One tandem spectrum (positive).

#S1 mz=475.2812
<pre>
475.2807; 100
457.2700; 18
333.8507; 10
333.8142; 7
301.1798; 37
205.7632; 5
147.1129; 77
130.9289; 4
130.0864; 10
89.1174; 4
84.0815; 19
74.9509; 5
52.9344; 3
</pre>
Tentative composition C26H39N2O6+. Elutes at 5.1 min.
Annotated peaks: 475.2807 = C26H39N2O6+ (precursor); 457.2700 = C26H37N2O5+ (loss of H2O); 301.1798 = C19H25O3+ (loss of C7H14N2O3); 147.1129 = C6H15N2O2+; 130.0864 = C6H12NO2+; 84.0815 = C5H10N+

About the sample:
Organism: Melilotus officinalis
Mass spectrometer: Orbitrap Fusion
Material: stem
Setting: botanical garden, adult live plants
Study: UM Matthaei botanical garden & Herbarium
Keywords: Plant peptides
MassIVE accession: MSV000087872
